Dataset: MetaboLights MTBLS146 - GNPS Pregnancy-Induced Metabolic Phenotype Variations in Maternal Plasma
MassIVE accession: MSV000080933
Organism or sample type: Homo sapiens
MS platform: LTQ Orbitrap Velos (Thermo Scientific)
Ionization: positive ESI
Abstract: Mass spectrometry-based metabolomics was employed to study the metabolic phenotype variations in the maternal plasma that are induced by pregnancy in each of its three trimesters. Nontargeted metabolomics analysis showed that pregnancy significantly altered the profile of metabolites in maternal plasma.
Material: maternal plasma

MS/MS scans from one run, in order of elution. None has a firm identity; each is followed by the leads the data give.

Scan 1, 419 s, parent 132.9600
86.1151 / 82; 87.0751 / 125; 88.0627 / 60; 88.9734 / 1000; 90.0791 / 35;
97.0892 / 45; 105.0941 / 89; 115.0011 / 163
Reads as inorganic or metal-containing ion. This scan alone may not settle the call.

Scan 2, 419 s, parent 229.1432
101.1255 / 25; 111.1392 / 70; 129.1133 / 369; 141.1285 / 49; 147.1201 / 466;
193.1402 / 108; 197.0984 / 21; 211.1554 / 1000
Ion formula probably C12H21O4+. This scan alone may not settle the call. Some main peaks are unassigned, so the spectrum may be mixed.

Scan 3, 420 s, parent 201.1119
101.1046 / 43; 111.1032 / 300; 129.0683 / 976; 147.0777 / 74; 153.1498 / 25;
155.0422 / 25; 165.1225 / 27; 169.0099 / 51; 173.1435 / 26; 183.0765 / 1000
Ion formula probably C10H17O4+. This scan alone may not settle the call. Some main peaks are unassigned, so the spectrum may be mixed.

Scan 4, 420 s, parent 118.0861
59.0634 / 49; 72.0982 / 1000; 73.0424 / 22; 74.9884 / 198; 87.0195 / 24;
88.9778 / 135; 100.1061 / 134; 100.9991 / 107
Ion formula C5H12NO2+; adduct and structure open. This scan alone may not settle the call. Some main peaks are unassigned, so the spectrum may be mixed.

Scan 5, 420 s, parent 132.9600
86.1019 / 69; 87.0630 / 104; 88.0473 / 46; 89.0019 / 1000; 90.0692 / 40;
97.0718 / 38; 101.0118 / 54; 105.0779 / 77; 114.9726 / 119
Reads as inorganic or metal-containing ion. This scan alone may not settle the call.

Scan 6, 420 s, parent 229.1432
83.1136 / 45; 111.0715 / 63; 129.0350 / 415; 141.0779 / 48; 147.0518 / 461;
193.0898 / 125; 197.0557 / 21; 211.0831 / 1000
Ion formula probably C12H21O4+. This scan alone may not settle the call. Some main peaks are unassigned, so the spectrum may be mixed.

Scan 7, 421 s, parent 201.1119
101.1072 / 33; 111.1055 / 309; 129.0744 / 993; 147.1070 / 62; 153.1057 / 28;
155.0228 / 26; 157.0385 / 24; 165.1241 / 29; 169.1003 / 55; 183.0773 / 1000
Ion formula probably C10H17O4+. This scan alone may not settle the call. Some main peaks are unassigned, so the spectrum may be mixed.

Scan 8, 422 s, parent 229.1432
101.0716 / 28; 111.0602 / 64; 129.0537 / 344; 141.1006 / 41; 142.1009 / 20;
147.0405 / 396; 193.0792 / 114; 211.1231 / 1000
Ion formula probably C12H21O4+. This scan alone may not settle the call. Some main peaks are unassigned, so the spectrum may be mixed.
